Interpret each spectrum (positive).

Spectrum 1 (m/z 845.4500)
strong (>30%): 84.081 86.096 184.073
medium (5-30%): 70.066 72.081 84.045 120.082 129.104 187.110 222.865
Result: Small ions: 86.096 C5H12N+, 84.081 C5H10N+, 84.045 C4H6NO+, 72.081 C4H10N+, 70.066 C4H8N+. Possible markers: 84.081 (lysine or pipecolate immonium). Retention 249 s.

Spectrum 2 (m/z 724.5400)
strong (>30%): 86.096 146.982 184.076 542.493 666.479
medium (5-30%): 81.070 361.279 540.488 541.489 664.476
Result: Small ions: 86.096 C5H12N+, 81.070 C6H9+. Retention 264 s.

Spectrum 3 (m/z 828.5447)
strong (>30%): 184.074
medium (5-30%): 84.082 [C5H10N+] 86.097 [C5H12N+] 146.984 [C4H4O4P+]
weak (<5%): 58.061 70.066 74.979 606.345 645.500 756.958
Result: Ion formula probably C46H80NNaO8P+. Likely class: Glycerophospholipids. Estimated probability 0.89. Retention 203 s.

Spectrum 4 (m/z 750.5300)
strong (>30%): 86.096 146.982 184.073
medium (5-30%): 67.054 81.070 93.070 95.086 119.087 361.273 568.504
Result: Small ions: 95.086 C7H11+, 93.070 C7H9+, 86.096 C5H12N+, 81.070 C6H9+, 67.054 C5H7+. Retention 289 s.

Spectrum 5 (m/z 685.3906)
strong (>30%): 202.107 [C9H16NO4+]
medium (5-30%): 84.081 [C5H10N+] 123.118 145.052 [C9H7NO+•] 284.188 [C18H24N2O+•] 685.398 [C34H57N2O12+ (precursor)]
weak (<5%): 81.071 [C6H9+] 129.838 203.113 635.542
Result: Ion formula probably C34H57N2O12+. Estimated probability 0.67. Retention 118 s.
Chance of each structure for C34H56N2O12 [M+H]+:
  CC1(C)CC(OC(=O)CCC(=O)OC2CC(C)(C)N(CCOC(=O)CCC(=O)O)C(C)(C)C2)CC(C)(C)N1CCOC(=O)CCC(=O)O (in silico) (0.19)
  something else (0.81)

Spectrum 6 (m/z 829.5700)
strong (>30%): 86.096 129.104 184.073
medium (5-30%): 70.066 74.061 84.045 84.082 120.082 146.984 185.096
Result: Small ions: 86.096 C5H12N+, 84.082 C5H10N+, 84.045 C4H6NO+, 74.061 C3H8NO+, 70.066 C4H8N+. Possible markers: 84.082 (lysine or pipecolate immonium), 70.066 (proline immonium). Retention 233 s.

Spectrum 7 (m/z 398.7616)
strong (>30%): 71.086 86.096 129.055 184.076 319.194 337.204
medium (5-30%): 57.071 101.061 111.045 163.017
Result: Small ions: 129.055 C6H9O3+, 86.096 C5H12N+, 71.086 C5H11+, 57.071 C4H9+. Retention 180 s.

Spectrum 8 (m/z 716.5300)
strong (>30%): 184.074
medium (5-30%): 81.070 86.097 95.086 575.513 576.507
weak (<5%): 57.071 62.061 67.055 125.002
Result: Precursor loses C2H8NO4P to 575.513. Small ions: 95.086 C7H11+, 86.097 C5H12N+, 81.070 C6H9+. Retention 232 s.

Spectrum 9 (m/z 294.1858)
strong (>30%): 58.066 [C3H8N+]
medium (5-30%): 132.067 160.062 226.956 244.967 254.953
weak (<5%): 84.960 137.005 203.939 213.925
Result: Ion formula probably C20H24NO+. This scan alone may not settle the call. Estimated probability 0.65. Retention 205 s.
Chance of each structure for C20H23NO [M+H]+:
  E-10-Hydroxyamitriptyline, CN(C)CCC=C1c2ccccc2CC(O)c2ccccc21 (0.42)
  CN(C)CCCC1(O)c2ccccc2C=Cc2ccccc21 (0.05)
  something else (0.53)

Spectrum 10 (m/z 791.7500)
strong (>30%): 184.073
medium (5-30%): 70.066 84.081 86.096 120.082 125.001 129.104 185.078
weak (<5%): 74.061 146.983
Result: Small ions: 86.096 C5H12N+, 84.081 C5H10N+, 70.066 C4H8N+. Retention 258 s.

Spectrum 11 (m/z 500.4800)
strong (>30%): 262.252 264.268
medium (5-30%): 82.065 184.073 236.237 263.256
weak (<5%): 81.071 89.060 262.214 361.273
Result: Ranked ion formulas (unconfirmed): C34H62NO+ (65% of fragment height). Small ions: 82.065 C5H8N+. Retention 305 s.

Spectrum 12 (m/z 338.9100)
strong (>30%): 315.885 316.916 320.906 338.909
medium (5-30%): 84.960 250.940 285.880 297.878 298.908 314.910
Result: Reads as inorganic or metal-containing ion. Estimated probability 0.65. Retention 14 s.

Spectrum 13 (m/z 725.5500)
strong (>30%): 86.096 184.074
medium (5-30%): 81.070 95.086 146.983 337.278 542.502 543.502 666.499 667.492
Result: Small ions: 95.086 C7H11+, 86.096 C5H12N+, 81.070 C6H9+. Retention 248 s.

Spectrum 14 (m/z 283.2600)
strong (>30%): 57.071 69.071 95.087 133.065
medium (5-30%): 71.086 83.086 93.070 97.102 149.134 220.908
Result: Small ions: 83.086 C6H11+, 71.086 C5H11+, 69.071 C5H9+, 57.071 C4H9+. Retention 239 s.

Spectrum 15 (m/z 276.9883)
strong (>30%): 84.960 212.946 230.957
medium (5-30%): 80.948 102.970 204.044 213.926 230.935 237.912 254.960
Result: Reads as inorganic or metal-containing ion. Estimated probability 0.80. Retention 15 s.

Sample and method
Acquired on: Q Exactive
Run type: blank
Method: C18 RP-UHPLC, positive mode, Q Exactive
Project: ONR HumanStudy
MassIVE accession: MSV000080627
